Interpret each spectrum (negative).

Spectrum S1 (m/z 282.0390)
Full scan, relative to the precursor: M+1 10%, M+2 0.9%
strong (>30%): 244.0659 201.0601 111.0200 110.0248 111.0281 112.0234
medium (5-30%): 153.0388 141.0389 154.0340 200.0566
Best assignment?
Low-mass fragments fit 111.0200 C4H3N2O2-, 110.0248 C5H4NO2-. Observed at 716 s.

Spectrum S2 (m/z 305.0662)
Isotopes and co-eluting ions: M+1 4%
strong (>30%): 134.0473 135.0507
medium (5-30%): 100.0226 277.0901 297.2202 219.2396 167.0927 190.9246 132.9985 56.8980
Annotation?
Low-mass fragments fit 167.0927 C6H15O5-, 134.0473 C5H4N5-. Possible markers: 134.0473 (deprotonated adenine). Observed at 717 s.

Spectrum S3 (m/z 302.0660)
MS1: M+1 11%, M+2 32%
strong (>30%): 134.0474 [C5H4N5- deprotonated adenine]
medium (5-30%): 111.8587 52.0180 68.9725
What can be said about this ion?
[M+Cl]- of C10H13N5O4, probably Adenosine, Nc1ncnc2c1ncn2C1OC(CO)C(O)C1O. Observed at 720 s.
Structure candidates for C10H13N5O4 [M+Cl]-, most likely first: 0.71 Adenosine, Nc1ncnc2c1ncn2C1OC(CO)C(O)C1O | 0.29 none of these

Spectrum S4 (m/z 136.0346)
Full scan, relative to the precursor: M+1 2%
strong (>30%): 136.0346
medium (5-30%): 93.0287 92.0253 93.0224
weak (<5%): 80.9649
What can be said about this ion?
Ion formula C5H3N4O-; adduct and structure open. What was isolated is the M+1 isotope of that ion. Observed at 724 s.

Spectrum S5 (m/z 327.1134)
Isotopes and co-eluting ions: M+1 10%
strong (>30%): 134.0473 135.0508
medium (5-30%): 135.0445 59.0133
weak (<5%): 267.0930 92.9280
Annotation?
[M+CH3COO]- of C10H13N5O4; best candidate, uncertain: Adenosine, Nc1ncnc2c1ncn2C1OC(CO)C(O)C1O. Likely class: Purine nucleosides. What was isolated is the M+1 isotope of that ion. Observed at 724 s.

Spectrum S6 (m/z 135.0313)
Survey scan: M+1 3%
strong (>30%): 135.0314 [C5H3N4O- precursor] 92.0253 [C4H2N3- (HNCO lost)]
weak (<5%): 65.0140
Best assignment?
Likely formula C5H4N4O ([M-H]-, ion C5H3N4O-). Likely class: Imidazopyrimidines. A better scan would help confirm this. Observed at 725 s.
Structure candidates for C5H4N4O [M-H]-, most likely first: 0.23 Hypoxanthine, Oc1ncnc2nc[nH]c12 | 0.14 Allopurinol, Oc1ncnc2n[nH]cc12 | 0.04 2-Hydroxypurine, O=c1ncc2[nH]cnc2[nH]1 | 0.59 none of these

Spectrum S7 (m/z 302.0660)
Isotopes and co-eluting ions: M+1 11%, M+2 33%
strong (>30%): 134.0474 [C5H4N5-]
medium (5-30%): 219.8648 211.1343 132.0474 212.9618 167.8152 205.8684 118.8414 65.0696 52.9971
Which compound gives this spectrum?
[M+Cl]- of C10H13N5O4; best candidate, uncertain: Adenosine, Nc1ncnc2c1ncn2C1OC(CO)C(O)C1O. Observed at 727 s.
Structure candidates for C10H13N5O4 [M+Cl]-, most likely first: 0.64 Adenosine, Nc1ncnc2c1ncn2C1OC(CO)C(O)C1O | 0.36 none of these

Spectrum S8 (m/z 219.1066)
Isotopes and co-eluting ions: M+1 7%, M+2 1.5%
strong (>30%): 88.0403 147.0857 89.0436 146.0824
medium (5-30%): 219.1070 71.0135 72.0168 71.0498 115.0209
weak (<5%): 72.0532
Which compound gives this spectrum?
[M-H]- of C9H17NO5, probably pantothenic acid, CC(C)(CO)C(O)C(=O)NCCC(=O)O. Likely class: Organooxygen compounds. What was isolated is the M+1 isotope of that ion. Observed at 738 s.

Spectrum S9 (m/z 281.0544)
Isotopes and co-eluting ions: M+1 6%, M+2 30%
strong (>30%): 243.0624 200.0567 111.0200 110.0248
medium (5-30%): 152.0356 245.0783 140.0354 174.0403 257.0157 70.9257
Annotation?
Losses from the precursor: HCl to 245.0783. Low-mass fragments fit 140.0354 C6H6NO3-, 111.0200 C4H3N2O2-, 110.0248 C5H4NO2-. Observed at 738 s.

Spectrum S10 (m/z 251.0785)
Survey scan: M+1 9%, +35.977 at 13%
strong (>30%): 135.0314 [C5H3N4O-] 251.0786 [C10H11N4O4- precursor]
medium (5-30%): 161.0471 [C7H5N4O- (C3H6O3 lost)]
Identity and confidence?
[M-H]- of C10H12N4O4, probably Deoxyinosine, O=c1[nH]cnc2c1ncn2C1CC(O)C(CO)O1. Likely class: Purine nucleosides. Observed at 738 s.
Structure candidates for C10H12N4O4 [M-H]-, most likely first: 0.75 Deoxyinosine, O=c1[nH]cnc2c1ncn2C1CC(O)C(CO)O1 | 0.25 none of these

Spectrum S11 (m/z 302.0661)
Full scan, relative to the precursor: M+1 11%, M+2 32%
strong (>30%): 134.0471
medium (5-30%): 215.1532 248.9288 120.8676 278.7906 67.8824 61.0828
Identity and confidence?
[M+Cl]- of C10H13N5O4; best candidate, uncertain: Adenosine, Nc1ncnc2c1ncn2C1OC(CO)C(O)C1O. Some main peaks are unassigned, so the spectrum may be mixed. Observed at 742 s.

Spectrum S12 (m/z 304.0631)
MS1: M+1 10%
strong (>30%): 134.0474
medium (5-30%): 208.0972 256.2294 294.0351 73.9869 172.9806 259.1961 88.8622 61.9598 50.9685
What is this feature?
Tentative composition C10H13ClN5O4-. What was isolated is the M+2 isotope of that ion. Observed at 742 s.

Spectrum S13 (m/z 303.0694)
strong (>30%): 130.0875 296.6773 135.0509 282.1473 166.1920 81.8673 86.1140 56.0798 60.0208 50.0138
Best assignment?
Tentative composition C10H13ClN5O4-. What was isolated is the M+1 isotope of that ion. Observed at 744 s.

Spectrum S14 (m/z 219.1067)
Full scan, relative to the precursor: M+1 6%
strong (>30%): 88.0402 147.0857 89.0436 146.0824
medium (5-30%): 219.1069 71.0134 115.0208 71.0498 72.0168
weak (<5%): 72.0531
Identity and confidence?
[M-H]- of C9H17NO5, probably pantothenic acid, CC(C)(CO)C(O)C(=O)NCCC(=O)O. Likely class: Organooxygen compounds. What was isolated is the M+1 isotope of that ion. Observed at 744 s.

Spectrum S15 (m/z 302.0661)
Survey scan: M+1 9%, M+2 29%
strong (>30%): 134.0473 [C5H4N5-]
medium (5-30%): 281.0354 153.1244 209.0339 [C6H10ClN2O4- (C4H3N3 lost)] 142.8561 64.9488 66.9004
Which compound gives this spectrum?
[M+Cl]- of C10H13N5O4; best candidate, uncertain: Adenosine, Nc1ncnc2c1ncn2C1OC(CO)C(O)C1O. Observed at 749 s.
Structure candidates for C10H13N5O4 [M+Cl]-, most likely first: 0.64 Adenosine, Nc1ncnc2c1ncn2C1OC(CO)C(O)C1O | 0.36 none of these

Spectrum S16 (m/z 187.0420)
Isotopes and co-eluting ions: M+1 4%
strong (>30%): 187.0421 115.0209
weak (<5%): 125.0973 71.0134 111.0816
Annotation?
Low-mass fragments fit 111.0816 C7H11O-, 71.0134 C3H3O2-. Observed at 750 s.

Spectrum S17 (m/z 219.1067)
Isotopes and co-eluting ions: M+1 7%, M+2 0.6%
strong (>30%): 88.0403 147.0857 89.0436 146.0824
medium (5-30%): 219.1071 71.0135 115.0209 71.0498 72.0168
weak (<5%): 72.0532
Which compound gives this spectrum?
[M-H]- of C9H17NO5, probably pantothenic acid, CC(C)(CO)C(O)C(=O)NCCC(=O)O. Likely class: Organooxygen compounds. What was isolated is the M+1 isotope of that ion. Observed at 751 s.

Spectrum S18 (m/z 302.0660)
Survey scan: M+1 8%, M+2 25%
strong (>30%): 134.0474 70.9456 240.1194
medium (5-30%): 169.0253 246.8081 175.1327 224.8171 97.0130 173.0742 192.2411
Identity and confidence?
Tentatively Adenosine, Nc1ncnc2c1ncn2C1OC(CO)C(O)C1O or a related isomer (C10H13N5O4, [M+Cl]-). Some main peaks are unassigned, so the spectrum may be mixed. Observed at 757 s.

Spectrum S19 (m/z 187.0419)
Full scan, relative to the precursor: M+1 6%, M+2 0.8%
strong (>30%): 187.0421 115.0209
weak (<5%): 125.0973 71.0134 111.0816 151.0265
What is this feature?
Low-mass fragments fit 111.0816 C7H11O-, 71.0134 C3H3O2-. Observed at 757 s.

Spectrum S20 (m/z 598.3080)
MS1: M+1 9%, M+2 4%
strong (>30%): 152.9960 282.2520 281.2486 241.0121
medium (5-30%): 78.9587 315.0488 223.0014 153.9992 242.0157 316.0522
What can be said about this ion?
[M-H]- of LPI 18:1, C27H51O12P. What was isolated is the M+1 isotope of that ion. Observed at 760 s.

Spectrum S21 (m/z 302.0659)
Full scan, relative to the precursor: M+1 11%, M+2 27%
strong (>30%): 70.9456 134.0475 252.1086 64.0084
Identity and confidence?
Tentative composition C10H13ClN5O4-. Some main peaks are unassigned, so the spectrum may be mixed. Observed at 765 s.

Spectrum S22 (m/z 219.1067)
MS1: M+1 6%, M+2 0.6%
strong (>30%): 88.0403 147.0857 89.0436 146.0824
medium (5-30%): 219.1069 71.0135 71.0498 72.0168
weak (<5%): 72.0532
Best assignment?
[M-H]- of C9H17NO5, probably pantothenic acid, CC(C)(CO)C(O)C(=O)NCCC(=O)O. Likely class: Organooxygen compounds. What was isolated is the M+1 isotope of that ion. Observed at 766 s.

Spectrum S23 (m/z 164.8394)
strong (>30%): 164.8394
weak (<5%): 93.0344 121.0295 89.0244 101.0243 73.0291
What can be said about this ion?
No annotation. Observed at 767 s.

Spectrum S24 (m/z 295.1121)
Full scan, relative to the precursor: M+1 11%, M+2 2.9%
strong (>30%): 159.0599 [C6H11N2OS-] 247.1088 [C13H15N2O3- (CH4S lost)] 91.0552 [C7H7-] 295.1125 [C14H19N2O3S- precursor] 148.0439 [C5H10NO2S-] 111.0565 [C5H7N2O-] 155.0465 [C6H7N2O3-]
medium (5-30%): 189.1033 [C11H13N2O-] 234.0959 [C13H16NOS- (CH3NO2 lost)] 203.1195 [C12H15N2O- (C2H4O2S lost)]
What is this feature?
Tentatively H-Phe-Met-OH, CSCCC(NC(=O)C(N)Cc1ccccc1)C(=O)O or a related isomer (C14H20N2O3S, [M-H]-). Likely class: Carboxylic acids and derivatives. Observed at 785 s.
Structure candidates for C14H20N2O3S [M-H]-, most likely first: 0.56 H-Phe-Met-OH, CSCCC(NC(=O)C(N)Cc1ccccc1)C(=O)O | 0.11 H-Met-Phe-OH, CSCCC(N)C(=O)NC(Cc1ccccc1)C(=O)O | 0.33 none of these

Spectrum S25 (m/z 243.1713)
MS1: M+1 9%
strong (>30%): 243.1714 [C12H23N2O3- precursor] 130.0874 [C6H12NO2-] 199.1817 [C11H23N2O- (CO2 lost)]
medium (5-30%): 82.0660 [C5H8N-] 182.1552 [C11H20NO- (CH3NO2 lost)] 129.1035 [C6H13N2O-]
weak (<5%): 112.0767 114.0925
Identity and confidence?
Likely formula C12H24N2O3 ([M-H]-, ion C12H23N2O3-). Likely class: Carboxylic acids and derivatives. Observed at 787 s.
Structure candidates for C12H24N2O3 [M-H]-, most likely first: 0.30 Leucylleucine, CC(C)CC(N)C(=O)NC(CC(C)C)C(=O)O | 0.13 H-Leu-Ile-OH, CCC(C)C(NC(=O)C(N)CC(C)C)C(=O)O | 0.05 H-Ile-Leu-OH, CCC(C)C(N)C(=O)NC(CC(C)C)C(=O)O | 0.04 Isoleucylisoleucine, CCC(C)C(N)C(=O)NC(C(=O)O)C(C)CC | 0.48 none of these

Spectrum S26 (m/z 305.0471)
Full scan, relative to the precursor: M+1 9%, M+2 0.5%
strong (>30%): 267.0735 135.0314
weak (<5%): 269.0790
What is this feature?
[M+Cl]- of C10H12N4O5, probably Inosine, O=c1nc[nH]c2c1ncn2C1OC(CO)C(O)C1O. What was isolated is the M+2 isotope of that ion. Observed at 789 s.

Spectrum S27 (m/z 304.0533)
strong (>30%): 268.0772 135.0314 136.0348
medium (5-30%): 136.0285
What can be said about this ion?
Ion formula C10H12ClN4O5-; adduct and structure open. What was isolated is the M+1 isotope of that ion. Observed at 789 s.

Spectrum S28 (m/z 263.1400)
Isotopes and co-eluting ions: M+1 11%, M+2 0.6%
strong (>30%): 263.1401 [C14H19N2O3- precursor] 116.0718 [C5H10NO2-] 127.0878 [C6H11N2O-] 91.0552 [C7H7-]
medium (5-30%): 59.0133 [C2H3O2-] 202.1241 [C13H16NO- (CH3NO2 lost)] 115.0512 [C4H7N2O2-] 89.0242 [C3H5O3-]
weak (<5%): 73.0403
Best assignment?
Likely Phenylalanylvaline, CC(C)C(NC(=O)C(N)Cc1ccccc1)C(=O)O or a close isomer (C14H20N2O3, [M-H]-). Likely class: Carboxylic acids and derivatives. Observed at 790 s.
Structure candidates for C14H20N2O3 [M-H]-, most likely first: 0.88 Phenylalanylvaline, CC(C)C(NC(=O)C(N)Cc1ccccc1)C(=O)O | 0.12 none of these

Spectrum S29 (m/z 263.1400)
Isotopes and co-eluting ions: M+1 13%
strong (>30%): 263.1401 [C14H19N2O3- precursor] 116.0718 [C5H10NO2-] 127.0877 [C6H11N2O-] 91.0552 [C7H7-]
medium (5-30%): 202.1238 [C13H16NO- (CH3NO2 lost)] 59.0133 [C2H3O2-]
weak (<5%): 89.0242 [C3H5O3-] 115.0513
What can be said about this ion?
Likely Phenylalanylvaline, CC(C)C(NC(=O)C(N)Cc1ccccc1)C(=O)O or a close isomer (C14H20N2O3, [M-H]-). Likely class: Carboxylic acids and derivatives. Observed at 797 s.
Structure candidates for C14H20N2O3 [M-H]-, most likely first: 0.88 Phenylalanylvaline, CC(C)C(NC(=O)C(N)Cc1ccccc1)C(=O)O | 0.12 none of these

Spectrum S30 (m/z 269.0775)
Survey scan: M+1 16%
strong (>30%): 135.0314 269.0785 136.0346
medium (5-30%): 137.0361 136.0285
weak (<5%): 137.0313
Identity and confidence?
Losses from the precursor: C5H8O4 to 137.0361. Low-mass fragments fit 135.0314 C5H3N4O-. Observed at 798 s.

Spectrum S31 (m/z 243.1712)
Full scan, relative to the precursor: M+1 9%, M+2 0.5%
strong (>30%): 243.1714 [C12H23N2O3- precursor] 199.1817 [C11H23N2O- (CO2 lost)] 130.0874 [C6H12NO2-]
medium (5-30%): 82.0660 [C5H8N-] 129.1034 [C6H13N2O-]
weak (<5%): 182.1553 114.0925
Annotation?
Likely formula C12H24N2O3 ([M-H]-, ion C12H23N2O3-). Likely class: Carboxylic acids and derivatives. Observed at 801 s.
Structure candidates for C12H24N2O3 [M-H]-, most likely first: 0.30 Leucylleucine, CC(C)CC(N)C(=O)NC(CC(C)C)C(=O)O | 0.13 H-Leu-Ile-OH, CCC(C)C(NC(=O)C(N)CC(C)C)C(=O)O | 0.05 H-Ile-Leu-OH, CCC(C)C(N)C(=O)NC(CC(C)C)C(=O)O | 0.04 Isoleucylisoleucine, CCC(C)C(N)C(=O)NC(C(=O)O)C(C)CC | 0.48 none of these

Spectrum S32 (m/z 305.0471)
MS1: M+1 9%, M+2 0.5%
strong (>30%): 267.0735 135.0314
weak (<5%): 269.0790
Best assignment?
[M+Cl]- of C10H12N4O5, probably Inosine, O=c1nc[nH]c2c1ncn2C1OC(CO)C(O)C1O. What was isolated is the M+2 isotope of that ion. Observed at 803 s.

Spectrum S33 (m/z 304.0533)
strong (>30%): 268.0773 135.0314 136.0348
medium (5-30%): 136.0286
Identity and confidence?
Ion formula C10H12ClN4O5-; adduct and structure open. What was isolated is the M+1 isotope of that ion. Observed at 803 s.

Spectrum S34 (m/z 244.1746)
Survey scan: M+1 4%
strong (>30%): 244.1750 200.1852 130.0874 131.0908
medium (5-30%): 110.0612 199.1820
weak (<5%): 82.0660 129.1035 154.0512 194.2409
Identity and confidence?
Ion formula C12H23N2O3-; adduct and structure open. What was isolated is the M+1 isotope of that ion. Observed at 804 s.

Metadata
Species: Mus musculus
Mass spectrometer: Thermo Exactive Plus Orbitrap
Method: HILIC, negative mode
Material: bone marrow-derived macrophages
Time: 9 h
Treatment: cystine starvation
Genotype: wild type
Run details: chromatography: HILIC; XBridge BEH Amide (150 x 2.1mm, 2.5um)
Project: Innate immune and metabolic signaling retain damaged mitochondria at cell membranes for mitoxyperilysis
